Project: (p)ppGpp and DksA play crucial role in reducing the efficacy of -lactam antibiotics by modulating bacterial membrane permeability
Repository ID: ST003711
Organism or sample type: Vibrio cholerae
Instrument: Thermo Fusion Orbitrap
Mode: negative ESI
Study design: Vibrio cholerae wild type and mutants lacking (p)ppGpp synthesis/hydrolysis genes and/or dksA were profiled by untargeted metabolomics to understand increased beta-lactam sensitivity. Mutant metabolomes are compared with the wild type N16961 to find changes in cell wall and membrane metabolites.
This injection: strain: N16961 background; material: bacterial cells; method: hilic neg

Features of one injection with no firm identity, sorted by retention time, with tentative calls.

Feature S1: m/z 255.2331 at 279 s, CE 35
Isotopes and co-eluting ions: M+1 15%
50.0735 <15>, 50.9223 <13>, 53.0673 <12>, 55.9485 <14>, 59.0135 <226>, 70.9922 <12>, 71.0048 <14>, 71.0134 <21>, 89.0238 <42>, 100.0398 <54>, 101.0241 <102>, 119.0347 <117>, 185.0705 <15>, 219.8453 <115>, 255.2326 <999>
Likely formula C16H32O2 ([M-H]-, ion C16H31O2-).

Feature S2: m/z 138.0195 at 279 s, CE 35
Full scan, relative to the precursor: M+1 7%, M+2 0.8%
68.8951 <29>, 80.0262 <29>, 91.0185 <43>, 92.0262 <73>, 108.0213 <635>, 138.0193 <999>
Likely formula C6H5NO3 ([M-H]-, ion C6H4NO3-).

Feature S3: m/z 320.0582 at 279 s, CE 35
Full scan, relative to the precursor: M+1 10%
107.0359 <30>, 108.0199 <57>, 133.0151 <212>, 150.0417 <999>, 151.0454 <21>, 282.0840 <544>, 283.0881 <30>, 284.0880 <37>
Likely Guanosine, Nc1nc2c(ncn2C2OC(CO)C(O)C2O)c(=O)[nH]1 (C10H13N5O5, [M+Cl]-). The selected precursor is its M+2 isotope peak. (p = 0.81)

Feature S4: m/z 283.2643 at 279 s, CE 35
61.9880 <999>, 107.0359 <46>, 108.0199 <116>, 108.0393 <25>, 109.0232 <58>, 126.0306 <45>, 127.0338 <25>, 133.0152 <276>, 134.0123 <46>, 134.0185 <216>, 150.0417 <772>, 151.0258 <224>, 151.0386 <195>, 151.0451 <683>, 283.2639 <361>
Best ion formula, uncertain: C18H35O2-. Some main peaks are unassigned, so the spectrum may be mixed. The spectrum may be mixed.

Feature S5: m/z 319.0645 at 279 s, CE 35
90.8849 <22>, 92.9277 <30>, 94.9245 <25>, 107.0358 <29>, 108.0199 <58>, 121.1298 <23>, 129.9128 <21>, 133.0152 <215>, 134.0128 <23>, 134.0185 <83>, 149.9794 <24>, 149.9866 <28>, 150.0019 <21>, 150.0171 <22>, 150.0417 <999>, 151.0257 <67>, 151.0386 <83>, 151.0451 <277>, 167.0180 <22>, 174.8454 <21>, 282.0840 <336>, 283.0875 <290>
Likely Guanosine, Nc1nc2c(ncn2C2OC(CO)C(O)C2O)c(=O)[nH]1 (C10H13N5O5, [M+Cl]-). The selected precursor is its M+1 isotope peak. (p = 0.81)

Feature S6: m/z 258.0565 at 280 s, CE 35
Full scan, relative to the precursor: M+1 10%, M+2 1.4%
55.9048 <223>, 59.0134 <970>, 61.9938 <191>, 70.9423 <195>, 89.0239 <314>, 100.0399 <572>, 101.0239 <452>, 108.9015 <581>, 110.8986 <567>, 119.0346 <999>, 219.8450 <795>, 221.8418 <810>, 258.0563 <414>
Ion formula C8H15ClNO6-; adduct and structure open. The selected precursor is its M+2 isotope peak.

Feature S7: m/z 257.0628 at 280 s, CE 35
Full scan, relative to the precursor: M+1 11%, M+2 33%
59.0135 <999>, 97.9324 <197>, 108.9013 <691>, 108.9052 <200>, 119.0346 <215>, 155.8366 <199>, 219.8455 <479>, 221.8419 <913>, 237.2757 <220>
Ion formula C8H15ClNO6-; adduct and structure open. The selected precursor is its M+1 isotope peak.

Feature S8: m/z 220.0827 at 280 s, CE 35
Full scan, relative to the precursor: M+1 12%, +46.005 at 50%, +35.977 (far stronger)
50.9835 <239>, 55.0094 <252>, 59.0134 <999> <C2H3O2->, 83.9789 <303>, 97.0654 <682> <C6H9O->, 163.0341 <280>
Likely formula C8H15NO6 ([M-H]-, ion C8H14NO6-). This scan alone may not settle the call. (p = 0.89).
Candidates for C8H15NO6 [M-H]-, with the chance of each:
- 0.24 N-acetylglucosamine, CC(=O)NC1C(O)OC(CO)C(O)C1O
- 0.04 N-Acetyl-D-Mannosamine, CC(=O)NC(C=O)C(O)C(O)C(O)CO
- 0.72 something else

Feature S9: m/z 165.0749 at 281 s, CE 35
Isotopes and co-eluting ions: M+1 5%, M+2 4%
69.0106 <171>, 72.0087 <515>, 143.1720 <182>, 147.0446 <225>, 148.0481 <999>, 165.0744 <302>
Ion formula C9H10NO2-; adduct and structure open. The selected precursor is its M+1 isotope peak.

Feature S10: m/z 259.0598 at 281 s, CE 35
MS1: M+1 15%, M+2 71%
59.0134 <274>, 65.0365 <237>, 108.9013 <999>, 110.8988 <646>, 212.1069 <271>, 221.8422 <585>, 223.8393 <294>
Reads as inorganic or metal-containing ion. (p = 0.80)

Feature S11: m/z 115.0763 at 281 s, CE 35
71.0133 <999> <C3H3O2- (loss of C3H8)>, 100.0033 <357>, 115.0759 <929> <C6H11O2- precursor>
Likely formula C6H12O2 ([M-H]-, ion C6H11O2-). This scan alone may not settle the call. (p = 0.83) The spectrum may be mixed.

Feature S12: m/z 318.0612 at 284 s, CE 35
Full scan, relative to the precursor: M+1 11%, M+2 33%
107.0359 <27>, 108.0200 <44> <C4H2N3O->, 133.0151 <198>, 150.0417 <999> <C5H4N5O->, 282.0840 <571> <C10H12N5O5- (loss of HCl)>
Likely Guanosine, Nc1nc2c(ncn2C2OC(CO)C(O)C2O)c(=O)[nH]1 (C10H13N5O5, [M+Cl]-). Likely class: Purine nucleosides. (p = 0.87).
Candidates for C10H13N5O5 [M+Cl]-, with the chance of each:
- 0.87 Guanosine, Nc1nc2c(ncn2C2OC(CO)C(O)C2O)c(=O)[nH]1
- 0.13 something else

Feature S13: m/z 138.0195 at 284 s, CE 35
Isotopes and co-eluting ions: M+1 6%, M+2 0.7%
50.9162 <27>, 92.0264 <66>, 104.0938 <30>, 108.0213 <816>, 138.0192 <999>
Likely formula C6H5NO3 ([M-H]-, ion C6H4NO3-).

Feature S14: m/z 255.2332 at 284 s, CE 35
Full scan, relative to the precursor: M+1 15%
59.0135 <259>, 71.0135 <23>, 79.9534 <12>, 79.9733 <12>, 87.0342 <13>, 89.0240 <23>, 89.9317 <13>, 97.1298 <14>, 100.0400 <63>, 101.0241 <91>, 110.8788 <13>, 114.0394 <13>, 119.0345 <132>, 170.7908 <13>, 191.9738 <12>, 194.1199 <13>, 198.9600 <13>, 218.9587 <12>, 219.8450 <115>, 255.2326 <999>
Likely formula C16H32O2 ([M-H]-, ion C16H31O2-).

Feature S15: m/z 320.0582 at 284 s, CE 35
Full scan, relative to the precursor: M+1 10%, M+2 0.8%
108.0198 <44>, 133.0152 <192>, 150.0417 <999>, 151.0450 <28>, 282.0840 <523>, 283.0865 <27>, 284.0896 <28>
Likely Guanosine, Nc1nc2c(ncn2C2OC(CO)C(O)C2O)c(=O)[nH]1 (C10H13N5O5, [M+Cl]-). The selected precursor is its M+2 isotope peak. (p = 0.80)

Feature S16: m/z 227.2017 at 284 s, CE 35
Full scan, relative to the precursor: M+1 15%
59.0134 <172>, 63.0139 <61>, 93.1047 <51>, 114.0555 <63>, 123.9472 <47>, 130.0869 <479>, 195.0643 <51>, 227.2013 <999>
Likely formula C14H28O2 ([M-H]-, ion C14H27O2-).
